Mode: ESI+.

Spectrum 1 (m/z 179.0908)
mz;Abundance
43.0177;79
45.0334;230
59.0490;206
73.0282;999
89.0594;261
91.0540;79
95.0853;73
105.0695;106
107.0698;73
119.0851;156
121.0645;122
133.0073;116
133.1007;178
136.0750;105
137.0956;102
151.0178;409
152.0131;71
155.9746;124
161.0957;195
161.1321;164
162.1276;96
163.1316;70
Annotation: Likely formula C7H14O5 ([M+H]+, ion C7H15O5+). RT = 1041 s

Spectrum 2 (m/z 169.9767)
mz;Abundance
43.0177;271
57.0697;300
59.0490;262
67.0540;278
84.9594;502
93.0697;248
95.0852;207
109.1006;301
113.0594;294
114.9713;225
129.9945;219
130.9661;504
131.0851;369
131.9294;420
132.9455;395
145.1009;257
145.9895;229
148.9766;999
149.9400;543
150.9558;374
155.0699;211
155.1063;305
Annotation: Not annotated. RT = 1041 s

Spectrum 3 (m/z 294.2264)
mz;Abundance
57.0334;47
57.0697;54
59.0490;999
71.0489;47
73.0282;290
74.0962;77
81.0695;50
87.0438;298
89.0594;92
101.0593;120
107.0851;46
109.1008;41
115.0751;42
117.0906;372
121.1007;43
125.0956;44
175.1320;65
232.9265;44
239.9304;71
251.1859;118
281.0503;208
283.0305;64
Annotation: Likely formula C14H28O5 ([M+NH4]+, ion C14H32NO5+). Estimated probability 0.86. RT = 1044 s.
Annotated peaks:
  57.0334 = C3H5O+
  57.0697 = C4H9+
  59.0490 = C3H7O+
  71.0489 = C4H7O+
  73.0282 = C3H5O2+
  81.0695 = C6H9+
  87.0438 = C4H7O2+
  89.0594 = C4H9O2+
  101.0593 = C5H9O2+
  107.0851 = C8H11+
  109.1008 = C8H13+
  115.0751 = C6H11O2+
  117.0906 = C6H13O2+
  121.1007 = C9H13+
  125.0956 = C8H13O+
  175.1320 = C9H19O3+

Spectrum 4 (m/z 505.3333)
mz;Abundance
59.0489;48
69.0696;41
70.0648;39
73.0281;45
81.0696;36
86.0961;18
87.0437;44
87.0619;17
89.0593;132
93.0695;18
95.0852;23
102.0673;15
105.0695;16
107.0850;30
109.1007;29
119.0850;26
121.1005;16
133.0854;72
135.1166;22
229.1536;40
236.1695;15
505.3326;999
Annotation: By mass alone: 135.1166 C10H15+, 133.0854 C6H13O3+, 121.1005 C9H13+, 119.0850 C9H11+, 109.1007 C8H13+, 107.0850 C8H11+, 105.0695 C8H9+, 95.0852 C7H11+, 93.0695 C7H9+, 89.0593 C4H9O2+, 87.0437 C4H7O2+, 86.0961 C5H12N+, 81.0696 C6H9+, 73.0281 C3H5O2+, 70.0648 C4H8N+, 69.0696 C5H9+, 59.0489 C3H7O+. Often a marker: 133.0854 (polyethylene glycol unit), 89.0593 (polyethylene glycol unit), 70.0648 (proline immonium); isomers are possible. RT = 1045 s

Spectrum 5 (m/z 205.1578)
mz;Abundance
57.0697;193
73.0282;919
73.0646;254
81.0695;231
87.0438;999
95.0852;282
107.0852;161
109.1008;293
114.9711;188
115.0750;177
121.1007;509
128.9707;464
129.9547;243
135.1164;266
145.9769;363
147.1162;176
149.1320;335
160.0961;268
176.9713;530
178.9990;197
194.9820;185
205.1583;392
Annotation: The ion is C14H21O+. Some main peaks are unassigned, so the spectrum may be mixed. RT = 1046 s

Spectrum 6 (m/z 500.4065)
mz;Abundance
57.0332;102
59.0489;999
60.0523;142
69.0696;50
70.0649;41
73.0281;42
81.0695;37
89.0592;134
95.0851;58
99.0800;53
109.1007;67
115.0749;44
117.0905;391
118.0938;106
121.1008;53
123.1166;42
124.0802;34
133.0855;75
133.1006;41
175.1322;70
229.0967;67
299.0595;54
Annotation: By mass alone: 133.0855 C6H13O3+, 121.1008 C9H13+, 117.0905 C6H13O2+, 109.1007 C8H13+, 99.0800 C6H11O+, 95.0851 C7H11+, 89.0592 C4H9O2+, 69.0696 C5H9+, 59.0489 C3H7O+, 57.0332 C3H5O+. Candidate ion formulas, none certain: C32H54NO3+ (score 0.22, explains 81%). RT = 1048 s

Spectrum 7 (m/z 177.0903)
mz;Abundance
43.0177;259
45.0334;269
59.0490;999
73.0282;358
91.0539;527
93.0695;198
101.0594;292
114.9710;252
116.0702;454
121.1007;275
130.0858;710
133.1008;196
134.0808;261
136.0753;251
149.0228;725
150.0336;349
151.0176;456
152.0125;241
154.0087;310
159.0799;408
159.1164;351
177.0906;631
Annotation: Likely formula C11H12O2 ([M+H]+, ion C11H13O2+). RT = 1050 s

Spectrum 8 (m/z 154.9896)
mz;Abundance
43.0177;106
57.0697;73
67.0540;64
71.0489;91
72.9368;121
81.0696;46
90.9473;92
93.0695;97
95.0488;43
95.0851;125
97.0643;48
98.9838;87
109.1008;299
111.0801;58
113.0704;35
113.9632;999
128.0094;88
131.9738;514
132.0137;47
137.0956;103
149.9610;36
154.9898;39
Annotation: Probably not a sample metabolite as such: iron adduct ion, FeC4H7N2O+. Estimated probability 0.95. RT = 1052 s

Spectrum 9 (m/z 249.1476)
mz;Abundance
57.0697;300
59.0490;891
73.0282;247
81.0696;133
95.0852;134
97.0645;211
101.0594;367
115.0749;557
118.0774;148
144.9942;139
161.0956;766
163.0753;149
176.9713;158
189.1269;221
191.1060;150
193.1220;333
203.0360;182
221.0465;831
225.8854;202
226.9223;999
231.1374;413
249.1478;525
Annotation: Likely formula C15H20O3 ([M+H]+, ion C15H21O3+). Estimated probability 0.90. RT = 1053 s.
Annotated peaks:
  57.0697 = C4H9+
  59.0490 = C3H7O+
  73.0282 = C3H5O2+
  81.0696 = C6H9+
  95.0852 = C7H11+
  97.0645 = C6H9O+
  101.0594 = C5H9O2+
  115.0749 = C6H11O2+
  118.0774 = C9H10+•
  161.0956 = C11H13O+
  163.0753 = C10H11O2+
  189.1269 = C13H17O+
  191.1060 = C12H15O2+
  193.1220 = C12H17O2+
  231.1374 = C15H19O2+
  249.1478 = C15H21O3+ (precursor)

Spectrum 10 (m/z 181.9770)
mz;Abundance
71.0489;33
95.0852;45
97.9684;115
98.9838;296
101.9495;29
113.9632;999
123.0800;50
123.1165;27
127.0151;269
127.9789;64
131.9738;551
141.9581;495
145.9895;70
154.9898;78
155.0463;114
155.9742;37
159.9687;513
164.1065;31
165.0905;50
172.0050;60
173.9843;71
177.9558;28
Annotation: Reads as inorganic or metal-containing ion. Estimated probability 0.80. RT = 1053 s

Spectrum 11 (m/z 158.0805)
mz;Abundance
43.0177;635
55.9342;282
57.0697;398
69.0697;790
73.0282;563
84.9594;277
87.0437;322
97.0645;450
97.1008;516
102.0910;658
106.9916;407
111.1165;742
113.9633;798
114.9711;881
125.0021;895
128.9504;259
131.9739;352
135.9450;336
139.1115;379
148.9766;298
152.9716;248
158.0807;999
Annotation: Best ion formula, uncertain: C7H12NO3+. The call may need more than this one scan. RT = 1054 s

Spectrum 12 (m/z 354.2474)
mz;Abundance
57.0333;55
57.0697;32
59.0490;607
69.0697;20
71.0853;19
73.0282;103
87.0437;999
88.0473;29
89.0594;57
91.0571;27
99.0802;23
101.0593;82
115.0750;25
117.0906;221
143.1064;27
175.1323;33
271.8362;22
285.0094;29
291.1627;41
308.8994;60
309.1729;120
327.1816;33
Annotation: Likely formula C16H32O7 ([M+NH4]+, ion C16H36NO7+). Estimated probability 0.70. RT = 1054 s.
Annotated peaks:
  57.0333 = C3H5O+
  59.0490 = C3H7O+
  73.0282 = C3H5O2+
  87.0437 = C4H7O2+
  89.0594 = C4H9O2+
  101.0593 = C5H9O2+
  117.0906 = C6H13O2+

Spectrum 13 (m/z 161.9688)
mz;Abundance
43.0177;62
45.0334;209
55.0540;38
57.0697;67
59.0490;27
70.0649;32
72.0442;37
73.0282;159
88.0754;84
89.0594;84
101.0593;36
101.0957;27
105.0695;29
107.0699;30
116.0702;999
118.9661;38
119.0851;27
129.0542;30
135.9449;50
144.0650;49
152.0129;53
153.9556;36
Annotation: No annotation. RT = 1055 s

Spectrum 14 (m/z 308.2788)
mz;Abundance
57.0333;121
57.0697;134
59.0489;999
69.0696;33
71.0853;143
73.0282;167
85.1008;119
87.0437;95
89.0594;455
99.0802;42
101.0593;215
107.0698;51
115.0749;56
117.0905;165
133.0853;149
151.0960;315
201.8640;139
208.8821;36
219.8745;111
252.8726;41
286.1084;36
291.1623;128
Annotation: Tentatively 2-[2-(2-decoxyethoxy)ethoxy]ethanol, CCCCCCCCCCOCCOCCOCCO or a related isomer (C16H34O4, [M+NH4]+). Likely class: Organooxygen compounds. Estimated probability 0.51. RT = 1056 s.
Annotated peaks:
  57.0333 = C3H5O+
  57.0697 = C4H9+
  59.0489 = C3H7O+
  71.0853 = C5H11+
  73.0282 = C3H5O2+
  85.1008 = C6H13+
  87.0437 = C4H7O2+
  99.0802 = C6H11O+
  101.0593 = C5H9O2+
  107.0698 = C4H11O3+
  115.0749 = C6H11O2+
  117.0905 = C6H13O2+
  151.0960 = C6H15O4+
Chance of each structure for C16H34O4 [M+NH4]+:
  2-[2-(2-decoxyethoxy)ethoxy]ethanol, CCCCCCCCCCOCCOCCOCCO (14%)
  none of these (86%)

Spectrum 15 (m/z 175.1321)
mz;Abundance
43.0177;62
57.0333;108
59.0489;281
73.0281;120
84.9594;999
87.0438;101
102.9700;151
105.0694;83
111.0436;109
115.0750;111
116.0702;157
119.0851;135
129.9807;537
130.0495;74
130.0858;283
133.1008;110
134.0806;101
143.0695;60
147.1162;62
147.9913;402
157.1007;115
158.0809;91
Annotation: Likely formula C9H18O3 ([M+H]+, ion C9H19O3+). Some main peaks are unassigned, so the spectrum may be mixed. RT = 1058 s

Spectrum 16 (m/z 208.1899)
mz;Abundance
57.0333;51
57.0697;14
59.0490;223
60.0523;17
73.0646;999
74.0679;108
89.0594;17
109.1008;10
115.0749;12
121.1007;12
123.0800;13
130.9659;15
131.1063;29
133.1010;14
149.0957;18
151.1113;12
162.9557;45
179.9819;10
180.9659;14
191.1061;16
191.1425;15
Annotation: Likely formula C10H22O3 ([M+NH4]+, ion C10H26NO3+). Likely class: Organooxygen compounds. Estimated probability 0.89. RT = 1059 s.
Annotated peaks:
  57.0333 = C3H5O+
  59.0490 = C3H7O+
  73.0646 = C4H9O+

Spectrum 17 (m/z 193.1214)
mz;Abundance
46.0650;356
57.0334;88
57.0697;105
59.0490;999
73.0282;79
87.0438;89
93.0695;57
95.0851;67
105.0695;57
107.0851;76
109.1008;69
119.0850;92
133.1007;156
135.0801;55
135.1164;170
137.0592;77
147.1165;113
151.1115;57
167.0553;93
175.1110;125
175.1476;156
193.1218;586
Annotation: Likely formula C12H16O2 ([M+H]+, ion C12H17O2+). Estimated probability 0.87. RT = 1061 s.
Annotated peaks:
  57.0334 = C3H5O+
  57.0697 = C4H9+
  59.0490 = C3H7O+
  73.0282 = C3H5O2+
  87.0438 = C4H7O2+
  93.0695 = C7H9+
  95.0851 = C7H11+
  105.0695 = C8H9+
  107.0851 = C8H11+
  109.1008 = C8H13+
  119.0850 = C9H11+
  133.1007 = C10H13+
  135.0801 = C9H11O+
  135.1164 = C10H15+
  137.0592 = C8H9O2+
  147.1165 = C11H15+
  151.1115 = C10H15O+
  175.1110 = C12H15O+
  193.1218 = C12H17O2+ (precursor)

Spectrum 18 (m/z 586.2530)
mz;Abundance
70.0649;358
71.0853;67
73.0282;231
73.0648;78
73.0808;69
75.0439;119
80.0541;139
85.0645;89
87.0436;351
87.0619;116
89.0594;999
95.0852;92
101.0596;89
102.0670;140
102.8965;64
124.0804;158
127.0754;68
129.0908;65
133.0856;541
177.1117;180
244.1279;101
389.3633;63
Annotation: By mass alone: 133.0856 C6H13O3+, 129.0908 C7H13O2+, 127.0754 C7H11O2+, 101.0596 C5H9O2+, 95.0852 C7H11+, 89.0594 C4H9O2+, 87.0436 C4H7O2+, 85.0645 C5H9O+, 75.0439 C3H7O2+, 73.0648 C4H9O+, 73.0282 C3H5O2+, 71.0853 C5H11+, 70.0649 C4H8N+. Often a marker: 133.0856 (polyethylene glycol unit), 89.0594 (polyethylene glycol unit), 70.0649 (proline immonium); isomers are possible. Candidate ion formulas, none certain: C33H36N3O7+ (score 0.15, explains 83%). RT = 1063 s

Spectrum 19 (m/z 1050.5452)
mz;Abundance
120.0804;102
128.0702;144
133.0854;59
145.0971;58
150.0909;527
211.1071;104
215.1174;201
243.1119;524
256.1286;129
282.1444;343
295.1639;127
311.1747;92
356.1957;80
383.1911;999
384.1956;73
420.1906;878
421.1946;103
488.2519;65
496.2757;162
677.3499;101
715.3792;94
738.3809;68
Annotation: By mass alone: 150.0909 C9H12NO+, 145.0971 C6H13N2O2+, 133.0854 C6H13O3+, 128.0702 C6H10NO2+, 120.0804 C8H10N+. RT = 1064 s

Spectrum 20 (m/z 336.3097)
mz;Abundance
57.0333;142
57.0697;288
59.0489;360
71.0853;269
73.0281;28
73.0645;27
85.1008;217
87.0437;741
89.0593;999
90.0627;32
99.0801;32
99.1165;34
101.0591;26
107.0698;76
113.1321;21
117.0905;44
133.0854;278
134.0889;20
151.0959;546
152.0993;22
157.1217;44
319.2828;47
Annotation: Tentatively Triethylene Glycol Monododecyl Ether, CCCCCCCCCCCCOCCOCCOCCO or a related isomer (C18H38O4, [M+NH4]+). Likely class: Organooxygen compounds. Estimated probability 0.50. RT = 1064 s.
Annotated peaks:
  57.0333 = C3H5O+
  57.0697 = C4H9+
  59.0489 = C3H7O+
  71.0853 = C5H11+
  85.1008 = C6H13+
  87.0437 = C4H7O2+
  107.0698 = C4H11O3+
  117.0905 = C6H13O2+
  151.0959 = C6H15O4+
  157.1217 = C9H17O2+
  319.2828 = C18H39O4+
Chance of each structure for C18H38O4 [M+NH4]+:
  Triethylene Glycol Monododecyl Ether, CCCCCCCCCCCCOCCOCCOCCO (50%)
  none of these (50%)

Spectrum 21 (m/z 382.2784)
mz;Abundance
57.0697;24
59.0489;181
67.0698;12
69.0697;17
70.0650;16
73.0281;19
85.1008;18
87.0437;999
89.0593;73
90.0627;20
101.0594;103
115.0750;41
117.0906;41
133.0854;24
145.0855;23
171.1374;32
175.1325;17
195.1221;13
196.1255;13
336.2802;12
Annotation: Likely formula C18H36O7 ([M+NH4]+, ion C18H40NO7+). Estimated probability 0.88. RT = 1065 s.
Annotated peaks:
  59.0489 = C3H7O+
  87.0437 = C4H7O2+
  89.0593 = C4H9O2+
  101.0594 = C5H9O2+
  115.0750 = C6H11O2+
  117.0906 = C6H13O2+

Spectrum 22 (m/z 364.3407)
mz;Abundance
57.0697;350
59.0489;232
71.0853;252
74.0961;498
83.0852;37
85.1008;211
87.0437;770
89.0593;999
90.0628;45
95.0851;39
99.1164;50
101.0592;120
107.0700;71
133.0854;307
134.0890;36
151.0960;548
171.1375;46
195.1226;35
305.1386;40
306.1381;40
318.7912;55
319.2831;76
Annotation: Best ion formula, uncertain: C20H46NO4+. Estimated probability 0.83. RT = 1067 s.
Annotated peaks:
  57.0697 = C4H9+
  59.0489 = C3H7O+
  71.0853 = C5H11+
  85.1008 = C6H13+
  87.0437 = C4H7O2+
  99.1164 = C7H15+
  101.0592 = C5H9O2+
  107.0700 = C4H11O3+
  151.0960 = C6H15O4+
  171.1375 = C10H19O2+
  319.2831 = C18H39O4+

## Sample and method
Source: Archangium primigenium
Instrument: Orbitrap Fusion
Sample metadata: method: Orbitrap Fusion
Study: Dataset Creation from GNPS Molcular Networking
